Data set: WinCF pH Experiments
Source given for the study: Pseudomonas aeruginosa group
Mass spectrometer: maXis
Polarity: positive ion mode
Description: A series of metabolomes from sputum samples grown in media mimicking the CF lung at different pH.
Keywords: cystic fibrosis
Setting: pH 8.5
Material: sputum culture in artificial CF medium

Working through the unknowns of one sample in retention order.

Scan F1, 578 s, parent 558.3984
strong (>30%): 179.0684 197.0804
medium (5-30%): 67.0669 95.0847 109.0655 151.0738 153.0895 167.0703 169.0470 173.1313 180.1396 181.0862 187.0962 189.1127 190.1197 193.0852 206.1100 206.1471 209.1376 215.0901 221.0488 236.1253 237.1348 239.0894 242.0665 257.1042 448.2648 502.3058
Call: By mass alone: 109.0655 C7H9O+, 95.0847 C7H11+. Ranked ion formulas (unconfirmed): C28H57NNaO8+ (score 0.12, explains 88%).

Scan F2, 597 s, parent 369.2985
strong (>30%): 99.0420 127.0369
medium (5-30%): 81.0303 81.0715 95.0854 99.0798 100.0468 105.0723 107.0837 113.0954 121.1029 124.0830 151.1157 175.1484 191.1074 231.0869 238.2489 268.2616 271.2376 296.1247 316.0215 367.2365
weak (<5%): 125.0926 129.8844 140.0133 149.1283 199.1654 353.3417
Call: Ion formula probably C22H41O4+. This scan alone may not settle the call. Some main peaks are unassigned, so the spectrum may be mixed.

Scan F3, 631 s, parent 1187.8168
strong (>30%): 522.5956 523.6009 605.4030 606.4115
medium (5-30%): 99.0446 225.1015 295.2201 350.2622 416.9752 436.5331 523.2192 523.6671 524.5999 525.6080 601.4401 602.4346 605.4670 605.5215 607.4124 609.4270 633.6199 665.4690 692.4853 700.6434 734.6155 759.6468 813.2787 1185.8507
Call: Ion formula probably C66H116NaO16+. Another ion of the same compound would help confirm this. Some main peaks are unassigned, so the spectrum may be mixed.

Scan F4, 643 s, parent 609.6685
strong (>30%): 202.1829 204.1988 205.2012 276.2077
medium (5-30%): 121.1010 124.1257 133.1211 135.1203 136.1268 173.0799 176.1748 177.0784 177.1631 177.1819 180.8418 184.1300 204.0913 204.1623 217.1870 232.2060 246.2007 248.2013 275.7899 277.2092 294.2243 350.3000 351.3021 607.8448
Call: By mass alone: 133.1211 C7H17O2+, 121.1010 C9H13+.

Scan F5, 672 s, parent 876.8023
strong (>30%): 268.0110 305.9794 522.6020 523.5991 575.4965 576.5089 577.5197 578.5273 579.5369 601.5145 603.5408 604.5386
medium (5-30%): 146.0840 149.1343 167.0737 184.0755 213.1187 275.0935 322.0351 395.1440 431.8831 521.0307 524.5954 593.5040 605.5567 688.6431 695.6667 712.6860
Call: The ion is C55H106NO6+.

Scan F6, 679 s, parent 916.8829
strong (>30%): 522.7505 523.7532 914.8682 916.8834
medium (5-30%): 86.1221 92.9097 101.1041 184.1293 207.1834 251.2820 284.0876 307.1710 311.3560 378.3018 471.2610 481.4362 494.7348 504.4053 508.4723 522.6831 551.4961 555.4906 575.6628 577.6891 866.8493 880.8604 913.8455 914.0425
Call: Neutral losses: 2 H2O to 880.8604.

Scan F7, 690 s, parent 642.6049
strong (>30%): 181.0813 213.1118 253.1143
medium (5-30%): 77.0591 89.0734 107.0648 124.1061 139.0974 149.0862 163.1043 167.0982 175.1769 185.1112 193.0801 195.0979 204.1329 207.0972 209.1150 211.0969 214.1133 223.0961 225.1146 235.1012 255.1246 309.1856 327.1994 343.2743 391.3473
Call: By mass alone: 77.0591 C3H9O2+.

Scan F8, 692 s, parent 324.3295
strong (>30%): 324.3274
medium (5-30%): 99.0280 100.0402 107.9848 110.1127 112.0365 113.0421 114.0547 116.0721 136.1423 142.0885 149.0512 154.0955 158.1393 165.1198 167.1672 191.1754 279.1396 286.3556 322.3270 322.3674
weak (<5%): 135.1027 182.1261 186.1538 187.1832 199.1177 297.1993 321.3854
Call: By mass alone: 114.0547 C5H8NO2+, 100.0402 C4H6NO2+.
